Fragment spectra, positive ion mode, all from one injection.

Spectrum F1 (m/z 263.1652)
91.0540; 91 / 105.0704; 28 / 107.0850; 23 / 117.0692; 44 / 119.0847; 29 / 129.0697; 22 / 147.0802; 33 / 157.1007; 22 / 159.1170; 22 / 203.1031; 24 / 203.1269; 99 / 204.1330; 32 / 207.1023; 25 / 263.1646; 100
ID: The ion is C16H23O3+. This scan alone may not settle the call. RT = 479 s.
Peak formulas, by exact mass: 263.1646 C16H23O3+ precursor; 207.1023 C12H15O3+ (C4H8 lost); 159.1170 C12H15+ (C4H8O3 lost); 157.1007 C12H13+ (C4H10O3 lost); 147.0802 C10H11O+ (C6H12O2 lost); 129.0697 C10H9+ (C6H14O3 lost); 119.0847 C9H11+ (C7H12O3 lost); 117.0692 C9H9+ (C7H14O3 lost); 107.0850 C8H11+ (C8H12O3 lost); 105.0704 C8H9+ (C8H14O3 lost); 91.0540 C7H7+ (C9H16O3 lost)

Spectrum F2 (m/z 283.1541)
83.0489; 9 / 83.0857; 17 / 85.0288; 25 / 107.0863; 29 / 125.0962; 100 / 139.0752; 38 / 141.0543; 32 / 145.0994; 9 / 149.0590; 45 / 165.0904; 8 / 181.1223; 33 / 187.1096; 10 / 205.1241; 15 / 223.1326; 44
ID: Ion C15H23O5+, likely [M+H]+ of C15H22O5; structure open. RT = 482 s.
Peak formulas, by exact mass: 223.1326 C13H19O3+ (C2H4O2 lost); 181.1223 C11H17O2+ (C4H6O3 lost); 165.0904 C10H13O2+ (C5H10O3 lost); 149.0590 C9H9O2+ (C6H14O3 lost); 141.0543 C7H9O3+ (C8H14O2 lost); 139.0752 C8H11O2+ (C7H12O3 lost); 125.0962 C8H13O+ (C7H10O4 lost); 107.0863 C8H11+ (C7H12O5 lost); 85.0288 C4H5O2+ (C11H18O3 lost); 83.0857 C6H11+; 83.0489 C5H7O+

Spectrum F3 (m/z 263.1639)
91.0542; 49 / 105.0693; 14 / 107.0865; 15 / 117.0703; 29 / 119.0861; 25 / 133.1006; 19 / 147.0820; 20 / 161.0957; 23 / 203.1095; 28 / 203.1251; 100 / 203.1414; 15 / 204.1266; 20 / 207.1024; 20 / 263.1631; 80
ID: The ion is C16H23O3+. RT = 482 s.
Peak formulas, by exact mass: 263.1631 C16H23O3+ precursor; 207.1024 C12H15O3+ (C4H8 lost); 161.0957 C11H13O+ (C5H10O2 lost); 133.1006 C10H13+ (C6H10O3 lost); 119.0861 C9H11+ (C7H12O3 lost); 117.0703 C9H9+ (C7H14O3 lost); 107.0865 C8H11+ (C8H12O3 lost); 105.0693 C8H9+ (C8H14O3 lost); 91.0542 C7H7+ (C9H16O3 lost)

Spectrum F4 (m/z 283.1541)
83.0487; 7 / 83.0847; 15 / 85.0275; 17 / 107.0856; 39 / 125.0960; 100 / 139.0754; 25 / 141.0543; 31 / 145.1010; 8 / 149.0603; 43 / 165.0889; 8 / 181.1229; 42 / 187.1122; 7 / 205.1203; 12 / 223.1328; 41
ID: Ion C15H23O5+, likely [M+H]+ of C15H22O5; structure open. RT = 483 s.
Peak formulas, by exact mass: 223.1328 C13H19O3+ (C2H4O2 lost); 187.1122 C13H15O+ (C2H8O4 lost); 181.1229 C11H17O2+ (C4H6O3 lost); 149.0603 C9H9O2+ (C6H14O3 lost); 145.1010 C11H13+ (C4H10O5 lost); 141.0543 C7H9O3+ (C8H14O2 lost); 139.0754 C8H11O2+ (C7H12O3 lost); 125.0960 C8H13O+ (C7H10O4 lost); 107.0856 C8H11+ (C7H12O5 lost); 85.0275 C4H5O2+ (C11H18O3 lost); 83.0847 C6H11+; 83.0487 C5H7O+

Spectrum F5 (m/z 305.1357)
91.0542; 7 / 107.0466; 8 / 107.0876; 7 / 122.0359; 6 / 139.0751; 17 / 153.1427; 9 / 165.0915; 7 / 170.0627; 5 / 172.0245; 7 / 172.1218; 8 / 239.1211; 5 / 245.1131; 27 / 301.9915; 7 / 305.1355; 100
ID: Tentative composition C15H22NaO5+. RT = 483 s

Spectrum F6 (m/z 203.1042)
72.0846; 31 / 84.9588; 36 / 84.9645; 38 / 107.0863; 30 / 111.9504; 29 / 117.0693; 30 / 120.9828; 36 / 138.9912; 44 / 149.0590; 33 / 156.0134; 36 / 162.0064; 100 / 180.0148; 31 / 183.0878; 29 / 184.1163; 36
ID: Tentative composition C11H16NaO2+. Another ion of the same compound would help confirm this. Much of the strong signal is not assigned to this ion. RT = 485 s

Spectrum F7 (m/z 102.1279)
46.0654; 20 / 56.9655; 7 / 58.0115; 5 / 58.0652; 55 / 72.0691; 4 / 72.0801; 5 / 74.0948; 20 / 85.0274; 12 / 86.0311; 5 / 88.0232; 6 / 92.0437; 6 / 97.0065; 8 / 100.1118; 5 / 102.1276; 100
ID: Tentatively Triethylamine, CCN(CC)CC (C6H15N, [M+H]+). Class: Organonitrogen compounds. RT = 486 s.
Candidates for C6H15N [M+H]+, with the chance of each: Triethylamine, CCN(CC)CC, p=0.64; none of these, p=0.36
Peak formulas, by exact mass: 102.1276 C6H16N+ precursor; 72.0801 C4H10N+ (C2H6 lost); 58.0652 C3H8N+ (C3H8 lost); 46.0654 C2H8N+ (C4H8 lost)

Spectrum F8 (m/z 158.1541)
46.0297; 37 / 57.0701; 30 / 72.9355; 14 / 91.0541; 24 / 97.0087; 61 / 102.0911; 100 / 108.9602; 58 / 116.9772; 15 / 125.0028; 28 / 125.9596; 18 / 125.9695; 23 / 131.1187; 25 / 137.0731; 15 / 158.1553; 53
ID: Tentative composition C9H20NO+. Much of the strong signal is not assigned to this ion. RT = 487 s

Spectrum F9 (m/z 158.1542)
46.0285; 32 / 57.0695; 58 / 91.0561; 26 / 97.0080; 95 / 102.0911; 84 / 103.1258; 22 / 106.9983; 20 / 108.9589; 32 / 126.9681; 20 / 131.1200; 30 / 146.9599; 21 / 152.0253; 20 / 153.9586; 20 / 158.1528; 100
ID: Tentative composition C9H20NO+. Much of the strong signal is not assigned to this ion. RT = 488 s

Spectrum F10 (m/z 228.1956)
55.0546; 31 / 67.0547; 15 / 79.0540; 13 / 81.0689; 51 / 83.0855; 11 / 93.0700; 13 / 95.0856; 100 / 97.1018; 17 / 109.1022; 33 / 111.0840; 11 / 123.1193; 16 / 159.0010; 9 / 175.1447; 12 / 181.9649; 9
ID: The ion is C13H26NO2+. This scan alone may not settle the call. RT = 489 s.
Peak formulas, by exact mass: 109.1022 C8H13+ (C5H13NO2 lost); 97.1018 C7H13+ (C6H13NO2 lost); 95.0856 C7H11+ (C6H15NO2 lost); 93.0700 C7H9+ (C6H17NO2 lost); 83.0855 C6H11+ (C7H15NO2 lost); 79.0540 C6H7+ (C7H19NO2 lost); 67.0547 C5H7+ (C8H19NO2 lost); 55.0546 C4H7+ (C9H19NO2 lost)

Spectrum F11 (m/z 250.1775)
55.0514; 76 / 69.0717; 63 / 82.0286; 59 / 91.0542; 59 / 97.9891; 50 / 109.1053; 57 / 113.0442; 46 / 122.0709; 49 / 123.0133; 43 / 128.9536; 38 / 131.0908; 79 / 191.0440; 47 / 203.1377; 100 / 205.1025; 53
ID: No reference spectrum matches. Formula: undetermined. RT = 491 s

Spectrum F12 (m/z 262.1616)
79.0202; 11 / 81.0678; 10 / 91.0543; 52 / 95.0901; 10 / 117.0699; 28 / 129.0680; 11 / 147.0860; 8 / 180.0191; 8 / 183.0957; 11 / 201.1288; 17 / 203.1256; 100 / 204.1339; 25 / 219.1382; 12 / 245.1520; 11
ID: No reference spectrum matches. Formula: undetermined. Low-mass fragments fit 117.0699 C9H9+, 91.0543 C7H7+. RT = 494 s

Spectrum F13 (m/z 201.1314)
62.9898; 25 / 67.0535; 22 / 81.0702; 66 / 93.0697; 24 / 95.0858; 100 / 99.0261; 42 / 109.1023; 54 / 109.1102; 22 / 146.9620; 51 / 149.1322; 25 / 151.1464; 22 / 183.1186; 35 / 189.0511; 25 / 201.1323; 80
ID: Tentative composition C11H21OS+. This scan alone may not settle the call. RT = 494 s

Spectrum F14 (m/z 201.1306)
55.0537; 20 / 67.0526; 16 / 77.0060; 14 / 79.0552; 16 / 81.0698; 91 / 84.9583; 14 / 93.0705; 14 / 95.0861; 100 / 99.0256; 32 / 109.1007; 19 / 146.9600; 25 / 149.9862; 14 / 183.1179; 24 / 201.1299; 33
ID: Tentative composition C11H21OS+. RT = 495 s.
Peak formulas, by exact mass: 201.1299 C11H21OS+ precursor; 109.1007 C8H13+ (C3H8OS lost); 99.0256 C5H7S+ (C6H14O lost); 95.0861 C7H11+ (C4H10OS lost); 93.0705 C7H9+ (C4H12OS lost); 81.0698 C6H9+ (C5H12OS lost); 79.0552 C6H7+ (C5H14OS lost); 77.0060 C2H5OS+ (C9H16 lost); 55.0537 C4H7+ (C7H14OS lost)

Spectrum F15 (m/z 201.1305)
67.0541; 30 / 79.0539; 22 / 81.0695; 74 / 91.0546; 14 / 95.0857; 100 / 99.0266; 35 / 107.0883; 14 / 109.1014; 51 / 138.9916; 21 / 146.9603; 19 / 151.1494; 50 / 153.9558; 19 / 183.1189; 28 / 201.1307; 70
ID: Tentative composition C11H21OS+. This scan alone may not settle the call. RT = 496 s.
Peak formulas, by exact mass: 201.1307 C11H21OS+ precursor; 109.1014 C8H13+ (C3H8OS lost); 99.0266 C5H7S+ (C6H14O lost); 95.0857 C7H11+ (C4H10OS lost); 91.0546 C7H7+ (C4H14OS lost); 81.0695 C6H9+ (C5H12OS lost); 79.0539 C6H7+ (C5H14OS lost); 67.0541 C5H7+ (C6H14OS lost)

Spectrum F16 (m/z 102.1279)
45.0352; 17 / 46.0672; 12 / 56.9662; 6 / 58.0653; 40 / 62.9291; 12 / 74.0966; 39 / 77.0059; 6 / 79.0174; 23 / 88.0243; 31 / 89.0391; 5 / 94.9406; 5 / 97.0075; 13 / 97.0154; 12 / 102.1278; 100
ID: Tentatively Triethylamine, CCN(CC)CC (C6H15N, [M+H]+). RT = 496 s

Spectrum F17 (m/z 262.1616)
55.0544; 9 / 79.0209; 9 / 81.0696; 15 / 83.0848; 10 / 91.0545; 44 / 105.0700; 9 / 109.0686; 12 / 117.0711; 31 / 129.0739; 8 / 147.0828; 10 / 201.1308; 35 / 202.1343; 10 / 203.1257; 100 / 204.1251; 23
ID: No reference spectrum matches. Formula: undetermined. Low-mass fragments fit 105.0700 C8H9+, 91.0545 C7H7+, 83.0848 C6H11+, 81.0696 C6H9+, 55.0544 C4H7+. RT = 499 s

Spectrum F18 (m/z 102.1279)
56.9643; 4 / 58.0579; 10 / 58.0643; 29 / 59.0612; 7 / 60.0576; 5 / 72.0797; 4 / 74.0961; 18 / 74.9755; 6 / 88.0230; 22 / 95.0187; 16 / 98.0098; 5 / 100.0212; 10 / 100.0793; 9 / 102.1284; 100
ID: The ion is C6H16N+. This scan alone may not settle the call. RT = 500 s

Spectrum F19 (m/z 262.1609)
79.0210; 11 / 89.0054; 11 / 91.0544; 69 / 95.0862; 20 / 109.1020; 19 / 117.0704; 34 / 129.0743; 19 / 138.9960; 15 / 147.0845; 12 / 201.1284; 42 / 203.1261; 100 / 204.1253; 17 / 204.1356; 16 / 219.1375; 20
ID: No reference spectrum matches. Formula: undetermined. Low-mass fragments fit 117.0704 C9H9+, 109.1020 C8H13+, 95.0862 C7H11+, 91.0544 C7H7+. RT = 500 s

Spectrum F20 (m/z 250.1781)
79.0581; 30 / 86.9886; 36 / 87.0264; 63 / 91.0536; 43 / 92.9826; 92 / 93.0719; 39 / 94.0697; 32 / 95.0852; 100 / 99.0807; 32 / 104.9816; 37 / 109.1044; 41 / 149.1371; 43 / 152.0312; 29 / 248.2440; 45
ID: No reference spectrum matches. Formula: undetermined. Low-mass fragments fit 99.0807 C6H11O+, 95.0852 C7H11+, 91.0536 C7H7+. RT = 502 s

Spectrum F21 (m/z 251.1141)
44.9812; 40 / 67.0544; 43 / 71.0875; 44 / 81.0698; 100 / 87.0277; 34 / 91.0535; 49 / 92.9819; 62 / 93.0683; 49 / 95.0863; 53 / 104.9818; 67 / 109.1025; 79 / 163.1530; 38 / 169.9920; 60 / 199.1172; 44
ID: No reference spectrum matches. Formula: undetermined. Low-mass fragments fit 91.0535 C7H7+, 81.0698 C6H9+, 67.0544 C5H7+. RT = 503 s

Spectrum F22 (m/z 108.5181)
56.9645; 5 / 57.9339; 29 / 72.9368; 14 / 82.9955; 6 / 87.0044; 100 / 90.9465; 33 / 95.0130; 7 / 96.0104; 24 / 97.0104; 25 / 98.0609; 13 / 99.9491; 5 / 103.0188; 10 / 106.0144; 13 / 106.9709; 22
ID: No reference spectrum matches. Formula: undetermined. RT = 503 s

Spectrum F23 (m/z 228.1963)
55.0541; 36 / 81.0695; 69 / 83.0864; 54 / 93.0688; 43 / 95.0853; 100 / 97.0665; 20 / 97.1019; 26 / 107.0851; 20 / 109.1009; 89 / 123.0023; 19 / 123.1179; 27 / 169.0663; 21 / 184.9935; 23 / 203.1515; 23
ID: Tentative composition C13H26NO2+. RT = 505 s.
Peak formulas, by exact mass: 123.1179 C9H15+ (C4H11NO2 lost); 109.1009 C8H13+ (C5H13NO2 lost); 107.0851 C8H11+ (C5H15NO2 lost); 97.1019 C7H13+ (C6H13NO2 lost); 95.0853 C7H11+ (C6H15NO2 lost); 83.0864 C6H11+ (C7H15NO2 lost); 81.0695 C6H9+ (C7H17NO2 lost); 55.0541 C4H7+ (C9H19NO2 lost)

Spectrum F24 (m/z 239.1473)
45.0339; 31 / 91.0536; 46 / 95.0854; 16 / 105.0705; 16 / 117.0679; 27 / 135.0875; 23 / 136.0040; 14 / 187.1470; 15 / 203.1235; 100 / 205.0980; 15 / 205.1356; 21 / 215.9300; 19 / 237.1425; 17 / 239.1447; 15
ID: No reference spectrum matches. Formula: undetermined. Low-mass fragments fit 105.0705 C8H9+, 95.0854 C7H11+, 91.0536 C7H7+, 45.0339 C2H5O+. RT = 505 s

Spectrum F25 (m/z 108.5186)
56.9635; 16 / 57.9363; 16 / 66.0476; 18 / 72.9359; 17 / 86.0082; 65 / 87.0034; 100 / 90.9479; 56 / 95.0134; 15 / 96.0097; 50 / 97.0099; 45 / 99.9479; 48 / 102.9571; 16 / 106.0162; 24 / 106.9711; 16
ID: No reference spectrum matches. Formula: undetermined. RT = 506 s

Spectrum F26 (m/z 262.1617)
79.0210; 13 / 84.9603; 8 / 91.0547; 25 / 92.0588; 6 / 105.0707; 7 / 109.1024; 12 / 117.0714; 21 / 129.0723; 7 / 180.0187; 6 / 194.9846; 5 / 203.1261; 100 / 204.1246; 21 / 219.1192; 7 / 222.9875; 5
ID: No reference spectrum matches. Formula: undetermined. Low-mass fragments fit 105.0707 C8H9+, 91.0547 C7H7+. RT = 506 s

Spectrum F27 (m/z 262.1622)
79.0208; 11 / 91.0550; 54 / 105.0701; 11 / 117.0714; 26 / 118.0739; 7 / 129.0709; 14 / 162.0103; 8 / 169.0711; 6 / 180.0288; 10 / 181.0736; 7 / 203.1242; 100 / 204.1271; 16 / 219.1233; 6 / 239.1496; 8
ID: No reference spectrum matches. Formula: undetermined. Low-mass fragments fit 129.0709 C10H9+, 105.0701 C8H9+, 91.0550 C7H7+. RT = 508 s

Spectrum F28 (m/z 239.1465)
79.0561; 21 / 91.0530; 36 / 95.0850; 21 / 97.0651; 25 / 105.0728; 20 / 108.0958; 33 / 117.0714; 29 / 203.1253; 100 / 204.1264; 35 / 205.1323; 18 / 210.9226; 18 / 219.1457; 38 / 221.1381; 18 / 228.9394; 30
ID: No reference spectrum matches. Formula: undetermined. Mass differences fit 2 H2O to 203.1253. Low-mass fragments fit 97.0651 C6H9O+, 95.0850 C7H11+. RT = 509 s

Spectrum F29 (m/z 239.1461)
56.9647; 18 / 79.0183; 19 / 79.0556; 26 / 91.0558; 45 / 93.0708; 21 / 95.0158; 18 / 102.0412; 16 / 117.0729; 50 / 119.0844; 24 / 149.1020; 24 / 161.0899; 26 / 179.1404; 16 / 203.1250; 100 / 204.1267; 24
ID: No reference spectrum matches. Formula: undetermined. Mass differences fit 2 H2O to 203.1250. Low-mass fragments fit 93.0708 C7H9+, 79.0183 C5H3O+. RT = 510 s

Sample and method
Species: Dictyotales
Instrument: UHPLC-ESI-MS qTof
Preparation in this study: Algal samples extracted, analysed by UHPLC-ESI-qTOF MS/MS.
Project: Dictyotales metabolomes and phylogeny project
